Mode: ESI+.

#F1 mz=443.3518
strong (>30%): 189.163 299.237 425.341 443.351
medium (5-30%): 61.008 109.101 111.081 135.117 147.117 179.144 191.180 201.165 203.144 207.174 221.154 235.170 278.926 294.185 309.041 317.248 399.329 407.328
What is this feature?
Composition C29H47O3+; not identified further. (p = 1.00). Retention time: 351 s.
Peaks: 109.101: C8H13+; 111.081: C7H11O+; 135.117: C10H15+; 147.117: C11H15+; 179.144: C12H19O+; 191.180: C14H23+; 201.165: C15H21+; 203.144: C14H19O+; 207.174: C14H23O+; 221.154: C14H21O2+; 235.170: C15H23O2+; 299.237: C21H31O+; 317.248: C21H33O2+; 425.341: C29H45O2+ loss of H2O; 443.351: precursor

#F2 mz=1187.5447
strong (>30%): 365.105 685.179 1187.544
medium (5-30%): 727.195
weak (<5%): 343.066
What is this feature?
Ion C55H88NaO26+, likely [M+Na]+ of C55H88O26; structure open. Another ion of the same compound would help confirm this. (p = 0.87). Retention time: 352 s.
Peaks: 365.105: C12H22NaO11+; 685.179: C24H38NaO21+; 727.195: C28H39O22+; 1187.544: precursor

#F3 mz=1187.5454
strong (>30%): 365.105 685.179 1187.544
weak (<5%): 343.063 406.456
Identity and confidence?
Ion C55H88NaO26+, likely [M+Na]+ of C55H88O26; structure open. Another ion of the same compound would help confirm this. (p = 0.88). Retention time: 353 s.
Peaks: 343.063: C12H16NaO10+; 365.105: C12H22NaO11+; 685.179: C24H38NaO21+; 1187.544: precursor

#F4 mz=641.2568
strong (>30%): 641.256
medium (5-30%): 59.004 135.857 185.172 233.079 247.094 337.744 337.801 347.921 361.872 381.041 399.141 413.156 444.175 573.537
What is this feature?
Best ion formula, uncertain: C32H42NaO12+. (p = 0.76). Retention time: 353 s.
Peaks: 233.079: C11H14NaO4+; 247.094: C12H16NaO4+; 399.141: C20H24NaO7+; 413.156: C21H26NaO7+; 444.175: C22H29NaO8+•; 641.256: precursor

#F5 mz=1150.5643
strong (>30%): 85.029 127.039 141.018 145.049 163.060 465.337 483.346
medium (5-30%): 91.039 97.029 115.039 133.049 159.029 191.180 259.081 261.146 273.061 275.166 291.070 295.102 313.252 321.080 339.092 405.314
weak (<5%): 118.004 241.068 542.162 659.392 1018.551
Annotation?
Ion C54H88NO25+, likely [M+NH4]+ of C54H84O25; structure open. (p = 0.85). Retention time: 354 s.
Peaks: 85.029: C4H5O2+; 91.039: C3H7O3+; 97.029: C5H5O2+; 115.039: C5H7O3+; 127.039: C6H7O3+; 133.049: C5H9O4+; 141.018: C6H5O4+; 145.049: C6H9O4+; 159.029: C6H7O5+; 163.060: C6H11O5+; 191.180: C14H23+; 259.081: C11H15O7+; 273.061: C11H13O8+; 295.102: C11H19O9+; 313.252: C22H33O+; 339.092: C12H19O11+; 465.337: C31H45O3+; 483.346: C31H47O4+

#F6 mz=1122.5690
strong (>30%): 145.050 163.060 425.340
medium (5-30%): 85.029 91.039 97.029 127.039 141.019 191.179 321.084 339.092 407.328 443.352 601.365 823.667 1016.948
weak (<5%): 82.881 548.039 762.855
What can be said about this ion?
[M+NH4]+ of C53H84O24; a weak lead is CC1(C)CCC2C(=O)CC3(C)C(=CCC4C5(C)CCC(OC6OC(C(=O)O)C(OC7OC(CO)C(O)C(O)C7OC7OC(CO)C(O)C(O)C7O)C(O)C6OC6OC(CO)C(O)C(O)C6O)C(C)(C)C5CCC43C)C2(O)C1 or something close to it. Likely class: Organooxygen compounds. (p = 0.52). Retention time: 356 s.
Candidates for C53H84O24 [M+NH4]+, with the chance of each: Camellidin II, CC1(C)CCC2C(=O)CC3(C)C(=CCC4C5(C)CCC(OC6OC(C(=O)O)C(O)C(OC7OC(CO)C(O)C(O)C7OC7OC(CO)C(O)C(O)C7O)C6OC6OC(CO)C(O)C(O)C6O)C(C)(C)C5CCC43C)C2(O)C1 (20%); Camellioside a, CC1(C)CCC2(O)C(=O)CC3(C)C(=CCC4C5(C)CCC(OC6OC(C(=O)O)C(O)C(OC7OC(CO)C(O)C(O)C7OC7OC(CO)C(O)C(O)C7O)C6OC6OC(CO)C(O)C(O)C6O)C(C)(C)C5CCC43C)C2C1 (16%); CC1(C)CCC2C(=O)CC3(C)C(=CCC4C5(C)CCC(OC6OC(C(=O)O)C(O)C(O)C6OC6OC(CO)C(OC7OC(CO)C(O)C(O)C7OC7OC(CO)C(O)C(O)C7O)C(O)C6O)C(C)(C)C5CCC43C)C2(O)C1 (6%); CC1(C)CCC2C(=O)CC3(C)C(=CCC4C5(C)CCC(OC6OC(C(=O)O)C(OC7OC(CO)C(O)C(O)C7OC7OC(CO)C(O)C(O)C7O)C(O)C6OC6OC(CO)C(O)C(O)C6O)C(C)(C)C5CCC43C)C2(O)C1 (3%); CC1(C)CC(OC2OCC(O)C(O)C2O)C2(C)CCC3(C)C(=CC(=O)C4C5(C)CCC(OC6OC(C(=O)O)C(O)C(O)C6OC6OC(CO)C(O)C(OC7OC(CO)C(O)C(O)C7O)C6O)C(C)(CO)C5CCC43C)C2C1 (3%); other (52%)
Peaks: 85.029: C4H5O2+; 91.039: C3H7O3+; 97.029: C5H5O2+; 127.039: C6H7O3+; 141.019: C6H5O4+; 145.050: C6H9O4+; 163.060: C6H11O5+; 191.179: C14H23+; 339.092: C12H19O11+; 443.352: C29H47O3+

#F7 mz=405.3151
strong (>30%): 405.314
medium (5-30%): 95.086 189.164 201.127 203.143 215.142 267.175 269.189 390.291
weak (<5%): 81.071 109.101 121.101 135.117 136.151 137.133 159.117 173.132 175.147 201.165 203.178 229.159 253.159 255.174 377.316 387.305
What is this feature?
Best ion formula, uncertain: C29H41O+. (p = 0.84). Retention time: 357 s.
Peaks: 81.071: C6H9+; 95.086: C7H11+; 109.101: C8H13+; 121.101: C9H13+; 135.117: C10H15+; 137.133: C10H17+; 159.117: C12H15+; 189.164: C14H21+; 201.127: C14H17O+; 201.165: C15H21+; 203.143: C14H19O+; 215.142: C15H19O+; 229.159: C16H21O+; 253.159: C18H21O+; 255.174: C18H23O+; 267.175: C19H23O+; 269.189: C19H25O+; 387.305: C29H39+ loss of H2O; 390.291: C28H38O+•; 405.314: precursor

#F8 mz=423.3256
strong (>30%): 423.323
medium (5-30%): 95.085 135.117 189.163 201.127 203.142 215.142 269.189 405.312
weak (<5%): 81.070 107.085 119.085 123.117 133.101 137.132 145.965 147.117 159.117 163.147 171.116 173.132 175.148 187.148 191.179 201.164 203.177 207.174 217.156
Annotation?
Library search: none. No formula scored well. Small ions: 173.132 C13H17+, 159.117 C12H15+, 147.117 C11H15+, 135.117 C10H15+, 133.101 C10H13+, 123.117 C9H15+, 119.085 C9H11+, 107.085 C8H11+, 95.085 C7H11+, 81.070 C6H9+. Retention time: 358 s.

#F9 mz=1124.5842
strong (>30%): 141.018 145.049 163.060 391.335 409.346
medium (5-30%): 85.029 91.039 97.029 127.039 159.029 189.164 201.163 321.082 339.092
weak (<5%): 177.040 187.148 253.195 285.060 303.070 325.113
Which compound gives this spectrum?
[M+NH4]+ of C53H86O24; a weak lead is Camellioside E, CC1(C)CCC2(O)C(O)CC3(C)C(=CCC4C5(C)CCC(OC6OC(C(=O)O)C(O)C(OC7OC(CO)C(O)C(O)C7OC7OC(CO)C(O)C(O)C7O)C6OC6OC(CO)C(O)C(O)C6O)C(C)(C)C5CCC43C)C2C1 or something close to it. Likely class: Prenol lipids. (p = 0.51). Retention time: 359 s.
Candidates for C53H86O24 [M+NH4]+, with the chance of each: Camellioside E, CC1(C)CCC2(O)C(O)CC3(C)C(=CCC4C5(C)CCC(OC6OC(C(=O)O)C(O)C(OC7OC(CO)C(O)C(O)C7OC7OC(CO)C(O)C(O)C7O)C6OC6OC(CO)C(O)C(O)C6O)C(C)(C)C5CCC43C)C2C1 (8%); CC1(C)CC2C3=CCC4C5(C)CCC(OC6OC(C(=O)O)C(O)C(O)C6OC6OC(CO)C(O)C(O)C6OC6OC(CO)C(O)C(O)C6O)C(C)(CO)C5CCC4(C)C3(C)CCC2(C)C(OC2OCC(O)C(O)C2O)C1O (5%); Soyasaponin A2, CC1(C)CC2C3=CCC4C5(C)CCC(OC6OC(C(=O)O)C(O)C(O)C6OC6OC(CO)C(O)C(O)C6O)C(C)(CO)C5CCC4(C)C3(C)CCC2(C)C(OC2OCC(O)C(OC3OC(CO)C(O)C(O)C3O)C2O)C1O (3%); other (84%)
Peaks: 85.029: C4H5O2+; 91.039: C3H7O3+; 97.029: C5H5O2+; 127.039: C6H7O3+; 141.018: C6H5O4+; 145.049: C6H9O4+; 159.029: C6H7O5+; 163.060: C6H11O5+; 189.164: C14H21+; 201.163: C15H21+; 321.082: C12H17O10+; 325.113: C12H21O10+; 339.092: C12H19O11+; 391.335: C29H43+; 409.346: C29H45O+

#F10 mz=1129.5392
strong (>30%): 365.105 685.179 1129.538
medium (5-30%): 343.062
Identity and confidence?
Best ion formula, uncertain: C53H86NaO24+. (p = 0.81). Retention time: 359 s.
Peaks: 365.105: C12H22NaO11+; 685.179: C24H38NaO21+; 1129.538: precursor

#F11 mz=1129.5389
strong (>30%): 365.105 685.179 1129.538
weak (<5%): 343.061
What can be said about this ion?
Best ion formula, uncertain: C53H86NaO24+. Likely class: Prenol lipids. (p = 0.81). Retention time: 360 s.
Peaks: 343.061: C21H11O5+; 365.105: C12H22NaO11+; 685.179: C24H38NaO21+; 1129.538: precursor

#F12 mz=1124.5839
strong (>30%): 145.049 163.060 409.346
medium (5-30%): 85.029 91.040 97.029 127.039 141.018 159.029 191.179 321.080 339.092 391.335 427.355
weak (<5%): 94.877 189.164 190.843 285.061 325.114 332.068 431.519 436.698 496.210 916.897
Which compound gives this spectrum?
[M+NH4]+ of C53H86O24; a weak lead is Camellioside E, CC1(C)CCC2(O)C(O)CC3(C)C(=CCC4C5(C)CCC(OC6OC(C(=O)O)C(O)C(OC7OC(CO)C(O)C(O)C7OC7OC(CO)C(O)C(O)C7O)C6OC6OC(CO)C(O)C(O)C6O)C(C)(C)C5CCC43C)C2C1 or something close to it. (p = 0.51). Retention time: 361 s.
Candidates for C53H86O24 [M+NH4]+, with the chance of each: Camellioside E, CC1(C)CCC2(O)C(O)CC3(C)C(=CCC4C5(C)CCC(OC6OC(C(=O)O)C(O)C(OC7OC(CO)C(O)C(O)C7OC7OC(CO)C(O)C(O)C7O)C6OC6OC(CO)C(O)C(O)C6O)C(C)(C)C5CCC43C)C2C1 (7%); CC1(C)CC2C3=CCC4C5(C)CCC(OC6OC(C(=O)O)C(O)C(O)C6OC6OC(CO)C(O)C(O)C6OC6OC(CO)C(O)C(O)C6O)C(C)(CO)C5CCC4(C)C3(C)CCC2(C)C(OC2OCC(O)C(O)C2O)C1O (5%); Soyasaponin A2, CC1(C)CC2C3=CCC4C5(C)CCC(OC6OC(C(=O)O)C(O)C(O)C6OC6OC(CO)C(O)C(O)C6O)C(C)(CO)C5CCC4(C)C3(C)CCC2(C)C(OC2OCC(O)C(OC3OC(CO)C(O)C(O)C3O)C2O)C1O (3%); other (85%)
Peaks: 85.029: C4H5O2+; 91.040: C3H7O3+; 97.029: C5H5O2+; 127.039: C6H7O3+; 141.018: C6H5O4+; 145.049: C6H9O4+; 159.029: C6H7O5+; 163.060: C6H11O5+; 191.179: C14H23+; 285.061: C12H13O8+; 325.114: C12H21O10+; 339.092: C12H19O11+; 391.335: C29H43+; 409.346: C29H45O+

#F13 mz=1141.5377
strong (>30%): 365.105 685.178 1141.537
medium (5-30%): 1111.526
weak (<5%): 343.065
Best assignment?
[M+Na]+ of C54H86O24; a weak lead is CC1(C)CCC2(CO)C(=O)CC3(C)C(=CCC4C5(C)CCC(OC6OC(C(=O)O)C(O)C(OC7OC(CO)C(O)C(O)C7OC7OC(CO)C(O)C(O)C7O)C6OC6OC(CO)C(O)C(O)C6O)C(C)(C)C5CCC43C)C2C1 or something close to it. (p = 0.52). Retention time: 362 s.
Candidates for C54H86O24 [M+Na]+, with the chance of each: CC1(C)CCC2(CO)C(=O)CC3(C)C(=CCC4C5(C)CCC(OC6OC(C(=O)O)C(O)C(OC7OC(CO)C(O)C(O)C7OC7OC(CO)C(O)C(O)C7O)C6OC6OC(CO)C(O)C(O)C6O)C(C)(C)C5CCC43C)C2C1 (14%); other (86%)
Peaks: 365.105: C12H22NaO11+; 685.178: C24H38NaO21+; 1141.537: precursor

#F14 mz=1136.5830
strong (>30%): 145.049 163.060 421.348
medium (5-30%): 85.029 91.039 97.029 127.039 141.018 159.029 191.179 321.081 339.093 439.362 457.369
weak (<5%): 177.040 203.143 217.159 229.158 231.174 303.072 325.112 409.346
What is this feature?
[M+NH4]+ of C54H86O24; a weak lead is Calendulaglycoside A, CC1(C)CCC2(C(=O)OC3OC(CO)C(O)C(O)C3O)CCC3(C)C(=CCC4C5(C)CCC(OC6OC(C(=O)O)C(O)C(OC7OC(CO)C(O)C(O)C7O)C6OC6OC(CO)C(O)C(O)C6O)C(C)(C)C5CCC43C)C2C1 or something close to it. Likely class: Prenol lipids. (p = 0.52). Retention time: 363 s.
Candidates for C54H86O24 [M+NH4]+, with the chance of each: Calendulaglycoside A, CC1(C)CCC2(C(=O)OC3OC(CO)C(O)C(O)C3O)CCC3(C)C(=CCC4C5(C)CCC(OC6OC(C(=O)O)C(O)C(OC7OC(CO)C(O)C(O)C7O)C6OC6OC(CO)C(O)C(O)C6O)C(C)(C)C5CCC43C)C2C1 (14%); CC1(C)CCC2(C(=O)OC3OC(CO)C(O)C(O)C3O)CCC3(C)C(=CCC4C5(C)CCC(OC6OC(C(=O)O)C(OC7OC(CO)C(O)C(O)C7O)C(OC7OC(CO)C(O)C(O)C7O)C6O)C(C)(C)C5CCC43C)C2C1 (13%); CC1(C)CCC2(CO)C(=O)CC3(C)C(=CCC4C5(C)CCC(OC6OC(C(=O)O)C(O)C(OC7OC(CO)C(O)C(O)C7OC7OC(CO)C(O)C(O)C7O)C6OC6OC(CO)C(O)C(O)C6O)C(C)(C)C5CCC43C)C2C1 (12%); Sandrosaponin IX, CC1(C)CCC2(C(=O)OC3OC(CO)C(O)C(O)C3O)CCC3(C)C(=CCC4C5(C)CCC(OC6OC(C(=O)O)C(O)C(O)C6OC6OC(CO)C(O)C(O)C6OC6OC(CO)C(O)C(O)C6O)C(C)(C)C5CCC43C)C2C1 (11%); other (50%)
Peaks: 85.029: C4H5O2+; 91.039: C3H7O3+; 97.029: C5H5O2+; 127.039: C6H7O3+; 141.018: C6H5O4+; 145.049: C6H9O4+; 159.029: C6H7O5+; 163.060: C6H11O5+; 191.179: C14H23+; 217.159: C15H21O+; 231.174: C16H23O+; 321.081: C12H17O10+; 339.093: C12H19O11+; 409.346: C29H45O+; 421.348: C30H45O+; 457.369: C30H49O3+

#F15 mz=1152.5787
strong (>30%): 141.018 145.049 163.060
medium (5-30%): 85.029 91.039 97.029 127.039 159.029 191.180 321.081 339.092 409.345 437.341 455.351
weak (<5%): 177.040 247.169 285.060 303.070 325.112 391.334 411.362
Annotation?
[M+NH4]+ of C54H86O25; a weak lead is CC1(C)CC2C3=CCC4C5(C)CCC(OC6OC(C(=O)O)C(O)C(OC7OC(CO)C(O)C(O)C7O)C6OC6OC(CO)C(O)C(O)C6O)C(C)(C)C5CCC4(C)C3(C)CCC2(C(=O)OC2OC(CO)C(O)C(O)C2O)CC1O or something close to it. (p = 0.51). Retention time: 363 s.
Peaks: 85.029: C4H5O2+; 91.039: C3H7O3+; 97.029: C5H5O2+; 127.039: C6H7O3+; 141.018: C6H5O4+; 145.049: C6H9O4+; 159.029: C6H7O5+; 163.060: C6H11O5+; 177.040: C6H9O6+; 191.180: C14H23+; 321.081: C12H17O10+; 325.112: C12H21O10+; 339.092: C12H19O11+; 409.345: C29H45O+; 437.341: C30H45O2+; 455.351: C30H47O3+

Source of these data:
Source: Camellia japonica
Instrument: Orbitrap Fusion
Material: flower
Setting: botanical garden, adult live plants
Title: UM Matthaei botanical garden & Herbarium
Keywords: Plant peptides
